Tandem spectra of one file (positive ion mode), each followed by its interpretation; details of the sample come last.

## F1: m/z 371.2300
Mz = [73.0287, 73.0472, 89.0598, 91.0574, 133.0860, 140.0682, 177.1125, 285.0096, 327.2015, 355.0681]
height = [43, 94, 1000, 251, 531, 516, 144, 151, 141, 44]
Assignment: Tentatively Octaethylene glycol, OCCOCCOCCOCCOCCOCCOCCOCCO (C16H34O9, [M+H]+). Likely class: Organooxygen compounds. Retention 50 s.
Candidates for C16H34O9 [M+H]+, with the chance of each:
Octaethylene glycol, OCCOCCOCCOCCOCCOCCOCCOCCO: 0.50
something else: 0.50
Peak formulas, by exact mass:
73.0287: C3H5O2+
89.0598: C4H9O2+
133.0860: C6H13O3+
177.1125: C8H17O4+ (C8H18O5 lost)
327.2015: C14H31O8+ (C2H4O lost)

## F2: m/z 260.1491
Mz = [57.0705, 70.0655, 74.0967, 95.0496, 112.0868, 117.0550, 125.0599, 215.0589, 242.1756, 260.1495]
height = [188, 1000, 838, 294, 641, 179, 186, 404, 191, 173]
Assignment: Ion formula probably C12H22NO5+. Retention 51 s.
Candidates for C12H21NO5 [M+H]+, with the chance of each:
COC(=O)CC1CCC2NCC(O)COCC2O1: 0.14
CCC(=O)NC1CCC(CC(=O)OC)OC1CO: 0.07
CC(CC=N)OC(=O)CC1(O)CC(O)CCC1O: 0.05
something else: 0.74
Peak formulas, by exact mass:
57.0705: C4H9+
70.0655: C4H8N+ (C8H14O5 lost)
74.0967: C4H12N+ (C8H10O5 lost)
95.0496: C6H7O+ (C6H15NO4 lost)
117.0550: C5H9O3+ (C7H13NO2 lost)
125.0599: C7H9O2+ (C5H13NO3 lost)
260.1495: C12H22NO5+ precursor

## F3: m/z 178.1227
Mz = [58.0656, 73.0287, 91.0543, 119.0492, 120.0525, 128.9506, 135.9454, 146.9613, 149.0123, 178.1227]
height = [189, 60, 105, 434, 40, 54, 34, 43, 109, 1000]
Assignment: Ion C11H16NO+, likely [M]+ of C11H16NO; structure open. Retention 52 s.
Candidates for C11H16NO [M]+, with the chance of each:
trimethyl(phenacyl)azanium, C[N+](C)(C)CC(=O)c1ccccc1: 0.51
something else: 0.49
Peak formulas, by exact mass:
58.0656: C3H8N+ (C8H8O lost)
91.0543: C7H7+ (C4H9NO lost)
119.0492: C8H7O+ (C3H9N lost)
178.1227: C11H16NO+ precursor

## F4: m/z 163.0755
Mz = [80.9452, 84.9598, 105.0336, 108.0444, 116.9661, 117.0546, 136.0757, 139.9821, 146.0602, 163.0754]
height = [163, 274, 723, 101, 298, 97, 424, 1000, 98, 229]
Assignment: Composition C10H11O2+; not identified further. Possibly formed in the source. Much of the strong signal is not assigned to this ion. Retention 52 s.

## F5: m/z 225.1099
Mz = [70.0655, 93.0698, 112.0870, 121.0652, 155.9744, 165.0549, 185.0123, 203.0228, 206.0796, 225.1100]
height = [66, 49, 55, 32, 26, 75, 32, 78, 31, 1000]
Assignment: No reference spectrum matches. Formula: undetermined. Low-mass fragments fit 70.0655 C4H8N+. Possible markers: 70.0655 (proline immonium). Retention 53 s.

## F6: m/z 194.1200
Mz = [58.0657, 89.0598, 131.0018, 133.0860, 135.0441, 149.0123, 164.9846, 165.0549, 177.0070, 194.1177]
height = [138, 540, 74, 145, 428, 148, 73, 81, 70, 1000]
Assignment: Ion C11H16NO2+, likely [M+H]+ of C11H15NO2; structure open. Retention 53 s.
Peak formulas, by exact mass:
58.0657: C3H8N+ (C8H8O2 lost)
135.0441: C8H7O2+ (C3H9N lost)
194.1177: C11H16NO2+ precursor

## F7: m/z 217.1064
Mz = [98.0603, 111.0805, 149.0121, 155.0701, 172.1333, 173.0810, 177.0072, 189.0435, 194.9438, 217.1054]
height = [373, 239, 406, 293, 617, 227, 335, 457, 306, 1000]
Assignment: Ion formula probably C9H14N4NaO+. A better scan would help confirm this. Retention 53 s.

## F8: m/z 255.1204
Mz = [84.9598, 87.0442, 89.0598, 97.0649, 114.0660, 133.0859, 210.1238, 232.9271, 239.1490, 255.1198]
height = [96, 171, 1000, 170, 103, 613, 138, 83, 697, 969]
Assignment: Ion C11H20NaO5+, likely [M+Na]+ of C11H20O5; structure open. A better scan would help confirm this. Retention 55 s.
Peak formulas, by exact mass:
87.0442: C4H7O2+ (C7H13NaO3 lost)
89.0598: C4H9O2+ (C7H11NaO3 lost)
97.0649: C6H9O+ (C5H11NaO4 lost)
133.0859: C6H13O3+ (C5H7NaO2 lost)
255.1198: C11H20NaO5+ precursor

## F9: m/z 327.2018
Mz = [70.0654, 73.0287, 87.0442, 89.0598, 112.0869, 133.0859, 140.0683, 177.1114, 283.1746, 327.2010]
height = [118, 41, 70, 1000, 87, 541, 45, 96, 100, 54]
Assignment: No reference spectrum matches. Formula: undetermined. Low-mass fragments fit 89.0598 C4H9O2+, 87.0442 C4H7O2+, 70.0654 C4H8N+. Possible markers: 89.0598 (polyethylene glycol unit). Retention 56 s.

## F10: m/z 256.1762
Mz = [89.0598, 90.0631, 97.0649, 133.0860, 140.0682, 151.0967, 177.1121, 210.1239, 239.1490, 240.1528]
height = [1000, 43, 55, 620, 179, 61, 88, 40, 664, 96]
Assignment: [M+NH4]+ of C10H22O6, probably pentaethylene glycol, OCCOCCOCCOCCOCCO. Likely class: Organooxygen compounds. Retention 57 s.
Candidates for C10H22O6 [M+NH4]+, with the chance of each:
pentaethylene glycol, OCCOCCOCCOCCOCCO: 0.89
something else: 0.11
Peak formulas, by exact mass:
89.0598: C4H9O2+ (piece *CCOCCO)
97.0649: C6H9O+ (C4H17NO5 lost)
133.0860: C6H13O3+ (piece *CCOCCOCCO)
151.0967: C6H15O4+ (piece *OCCOCCOCCO)
177.1121: C8H17O4+ (piece *CCOCCOCCOCCO)
239.1490: C10H23O6+ (NH3 lost)

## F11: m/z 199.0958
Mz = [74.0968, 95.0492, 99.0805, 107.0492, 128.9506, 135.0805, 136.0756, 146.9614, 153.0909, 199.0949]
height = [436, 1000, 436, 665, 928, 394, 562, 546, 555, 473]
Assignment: Ion C10H15O4+, likely [M+H]+ of C10H14O4; structure open. A better scan would help confirm this. Retention 62 s.
Peak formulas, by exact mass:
95.0492: C6H7O+ (C4H8O3 lost)
99.0805: C6H11O+ (C4H4O3 lost)
107.0492: C7H7O+ (C3H8O3 lost)
135.0805: C9H11O+ (CH2O2 + H2O lost)
153.0909: C9H13O2+ (CH2O2 lost)
199.0949: C10H15O4+ precursor

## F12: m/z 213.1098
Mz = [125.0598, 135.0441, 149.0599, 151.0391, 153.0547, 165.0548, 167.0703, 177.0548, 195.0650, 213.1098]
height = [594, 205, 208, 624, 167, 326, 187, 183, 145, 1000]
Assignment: Ion formula probably C9H18NaO4+. The call may need more than this one scan. Much of the strong signal is not assigned to this ion. Retention 62 s.

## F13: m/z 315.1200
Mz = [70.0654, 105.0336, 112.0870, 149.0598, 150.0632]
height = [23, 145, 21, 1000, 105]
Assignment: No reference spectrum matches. Formula: undetermined. Retention 62 s.

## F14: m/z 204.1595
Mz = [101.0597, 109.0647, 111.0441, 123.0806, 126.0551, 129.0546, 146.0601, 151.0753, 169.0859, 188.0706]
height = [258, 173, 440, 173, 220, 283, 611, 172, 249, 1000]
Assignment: Ion formula probably C10H22NO3+. A better scan would help confirm this. Much of the strong signal is not assigned to this ion. Retention 65 s.

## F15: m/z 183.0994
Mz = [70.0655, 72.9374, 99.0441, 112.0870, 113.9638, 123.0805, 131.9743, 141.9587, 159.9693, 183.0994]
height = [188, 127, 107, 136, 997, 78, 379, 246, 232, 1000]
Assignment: Composition C6H11N6O+; not identified further. A better scan would help confirm this. Much of the strong signal is not assigned to this ion. Retention 66 s.

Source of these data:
Organism or sample type: Homo sapiens
MS platform: Q Exactive
Study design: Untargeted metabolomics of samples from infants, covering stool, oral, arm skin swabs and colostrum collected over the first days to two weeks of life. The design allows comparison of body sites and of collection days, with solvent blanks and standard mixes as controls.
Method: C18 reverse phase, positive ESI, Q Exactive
Extract: ethanol-water (9:1)
Time: day 7
Material: feces
